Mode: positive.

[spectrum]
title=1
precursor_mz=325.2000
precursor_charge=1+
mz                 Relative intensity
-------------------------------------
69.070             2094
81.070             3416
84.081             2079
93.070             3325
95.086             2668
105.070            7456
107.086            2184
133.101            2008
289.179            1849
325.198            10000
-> Precursor loses 2 H2O to 289.179. By mass alone: 133.101 C10H13+, 107.086 C8H11+, 105.070 C8H9+, 95.086 C7H11+, 93.070 C7H9+, 84.081 C5H10N+, 81.070 C6H9+, 69.070 C5H9+. Often a marker: 84.081 (lysine or pipecolate immonium); isomers are possible. Retention 3.2 min.

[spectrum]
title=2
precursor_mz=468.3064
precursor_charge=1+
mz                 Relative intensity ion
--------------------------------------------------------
81.070             486                C6H9+
84.081             438                C5H10N+
95.060             576                C5H7N2+
95.086             487                C7H11+
109.101            490                C8H13+
110.071            4915               C5H8N3+
156.077            4280               C6H10N3O2+
422.302            1520               C23H40N3O4+
423.305            482
468.307            10000              precursor
-> C24H42N3O6+; most likely C24H41N3O6 as [M+H]+. No structure assigned. (p = 0.83). Retention 3.2 min.
Chance of each structure for C24H41N3O6 [M+H]+: CCCCCCCCC1OOC(CCCCCCCC(=O)NC(Cc2cnc[nH]2)C(=O)O)O1 (in silico) 0.14; something else 0.86

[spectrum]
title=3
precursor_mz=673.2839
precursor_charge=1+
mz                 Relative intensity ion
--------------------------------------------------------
70.065             4087               C4H8N+
179.055            6992               C6H11O6+
319.104            2891
345.142            4902
360.108            4258               C18H18NO7+
361.116            10000
362.121            2114
393.144            2810
641.258            5386               C33H38N4NaO8+
673.288            4448               precursor
-> Tentative composition C34H42N4NaO9+. This ion alone may not settle the call. (p = 0.58). Retention 3.2 min.

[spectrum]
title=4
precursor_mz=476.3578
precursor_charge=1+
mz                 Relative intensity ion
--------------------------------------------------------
60.081             2476               C3H10N+
67.055             1196               C5H7+
81.070             2012               C6H9+
85.029             7822               C4H5O2+
95.085             1998               C7H11+
109.101            1354               C8H13+
123.117            738                C9H15+
144.102            731                C7H14NO2+
279.231            982
476.358            10000              precursor
-> Tentatively the lipid CAR 18:0;O3 (C25H49NO7, [M+H]+). (p = 0.82). Retention 3.2 min.

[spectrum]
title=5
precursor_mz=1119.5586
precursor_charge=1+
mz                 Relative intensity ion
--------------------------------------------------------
69.034             2966               C4H5O+
85.029             5752               C4H5O2+
97.028             9570               C5H5O2+
109.028            5771               C6H5O2+
127.039            7793               C6H7O3+
141.018            3757               C6H5O4+
145.050            10000              C6H9O4+
205.071            9351               C8H13O6+
421.345            3538               C30H45O+
439.357            3308               C30H47O2+
-> Tentative composition C54H87O24+. This ion alone may not settle the call. (p = 0.81). Retention 3.2 min.

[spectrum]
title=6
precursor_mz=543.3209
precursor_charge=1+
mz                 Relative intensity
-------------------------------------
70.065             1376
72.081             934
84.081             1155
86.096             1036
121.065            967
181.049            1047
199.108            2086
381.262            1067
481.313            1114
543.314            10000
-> By mass alone: 86.096 C5H12N+, 84.081 C5H10N+, 72.081 C4H10N+, 70.065 C4H8N+. Often a marker: 86.096 (leucine or isoleucine immonium), 84.081 (lysine or pipecolate immonium), 70.065 (proline immonium); isomers are possible. Candidate ion formulas, none certain: C34H43N2O4+ (87% of fragment height). Retention 3.2 min.

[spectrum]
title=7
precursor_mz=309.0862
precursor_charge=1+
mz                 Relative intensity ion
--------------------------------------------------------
85.029             346
206.084            530
207.091            150
235.087            218
250.090            132
263.081            10000              C16H11N2O2+
264.084            1871
281.092            4258               C16H13N2O3+
282.095            907
309.086            9673               precursor
-> Likely Flazin, O=C(O)c1cc2c([nH]c3ccccc32)c(-c2ccc(CO)o2)n1 (C17H12N2O4, [M+H]+). (p = 0.75). Retention 3.2 min.
Chance of each structure for C17H12N2O4 [M+H]+: Flazin, O=C(O)c1cc2c([nH]c3ccccc32)c(-c2ccc(CO)o2)n1 0.75; something else 0.25

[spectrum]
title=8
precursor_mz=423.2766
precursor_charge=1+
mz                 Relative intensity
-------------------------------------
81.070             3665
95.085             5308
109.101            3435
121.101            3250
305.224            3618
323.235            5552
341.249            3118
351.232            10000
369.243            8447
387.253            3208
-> By mass alone: 121.101 C9H13+, 109.101 C8H13+, 95.085 C7H11+, 81.070 C6H9+. Candidate ion formulas, none certain: C25H35N4O2+ (91% of fragment height). Retention 3.2 min.

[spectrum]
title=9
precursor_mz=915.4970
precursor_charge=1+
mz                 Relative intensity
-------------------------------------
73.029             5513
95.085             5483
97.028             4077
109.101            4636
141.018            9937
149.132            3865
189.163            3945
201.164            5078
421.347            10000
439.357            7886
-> By mass alone: 149.132 C11H17+, 109.101 C8H13+, 95.085 C7H11+, 73.029 C3H5O2+. Retention 3.2 min.

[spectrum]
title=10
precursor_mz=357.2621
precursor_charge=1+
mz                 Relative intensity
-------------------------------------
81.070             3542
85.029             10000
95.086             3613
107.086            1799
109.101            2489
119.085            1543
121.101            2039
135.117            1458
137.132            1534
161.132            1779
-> By mass alone: 161.132 C12H17+, 137.132 C10H17+, 135.117 C10H15+, 121.101 C9H13+, 119.085 C9H11+, 109.101 C8H13+, 107.086 C8H11+, 95.086 C7H11+, 85.029 C4H5O2+, 81.070 C6H9+. Retention 3.3 min.

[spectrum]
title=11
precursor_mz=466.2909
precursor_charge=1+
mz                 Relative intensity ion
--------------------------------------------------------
67.055             369                C5H7+
81.034             408                C5H5O+
95.060             403                C5H7N2+
110.071            3462               C5H8N3+
112.087            391                C5H10N3+
139.112            381                C9H15O+
156.077            1934               C6H10N3O2+
420.286            2678               C23H38N3O4+
421.289            784
466.291            10000              precursor
-> Tentative composition C24H40N3O6+. (p = 0.64). Retention 3.3 min.

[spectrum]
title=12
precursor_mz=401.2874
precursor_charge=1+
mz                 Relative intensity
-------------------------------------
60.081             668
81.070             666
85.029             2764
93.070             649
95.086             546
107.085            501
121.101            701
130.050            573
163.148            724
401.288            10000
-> By mass alone: 163.148 C12H19+, 130.050 C5H8NO3+, 121.101 C9H13+, 107.085 C8H11+, 95.086 C7H11+, 93.070 C7H9+, 85.029 C4H5O2+, 81.070 C6H9+, 60.081 C3H10N+. Often a marker: 85.029 (the acylcarnitine marker); isomers are possible. Retention 3.3 min.

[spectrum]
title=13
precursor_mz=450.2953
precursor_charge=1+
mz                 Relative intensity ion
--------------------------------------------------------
95.060             747                C5H7N2+
110.071            6489               C5H8N3+
112.087            761                C5H10N3+
136.062            693
156.077            3586               C6H10N3O2+
211.132            702                C12H19O3+
293.210            855                C18H29O3+
404.291            2102               C23H38N3O3+
432.312            734
450.294            10000              precursor
-> C24H40N3O5+; most likely C24H39N3O5 as [M+H]+. No structure assigned. Likely class: Carboxylic acids and derivatives. (p = 0.73). Retention 3.3 min.

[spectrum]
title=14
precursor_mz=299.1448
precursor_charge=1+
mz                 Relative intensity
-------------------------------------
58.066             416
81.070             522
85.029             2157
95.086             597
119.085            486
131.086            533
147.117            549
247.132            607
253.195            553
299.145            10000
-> By mass alone: 147.117 C11H15+, 131.086 C10H11+, 119.085 C9H11+, 95.086 C7H11+, 85.029 C4H5O2+, 81.070 C6H9+, 58.066 C3H8N+. Retention 3.3 min.

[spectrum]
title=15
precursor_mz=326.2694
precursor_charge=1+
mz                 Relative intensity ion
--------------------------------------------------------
55.055             2451               C4H7+
69.070             2524               C5H9+
81.070             3198               C6H9+
82.065             5532               C5H8N+
83.086             2441               C6H11+
93.070             2812               C7H9+
95.085             3435               C7H11+
107.086            3848               C8H11+
291.195            2693
308.257            10000              C19H34NO2+
-> Tentatively the lipid SPB 19:3;O3 (C19H35NO3, [M+H]+). (p = 0.72). Retention 3.3 min.

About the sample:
Sample origin: Mus musculus
Instrument: Q Exactive
Study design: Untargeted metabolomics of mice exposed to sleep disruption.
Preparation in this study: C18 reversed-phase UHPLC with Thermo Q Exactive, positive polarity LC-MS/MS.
Treatment: sleep disruption (group not specified)
Method: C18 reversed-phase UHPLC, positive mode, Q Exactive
Strain: C57BL/6N
Title: ONR MouseStudy
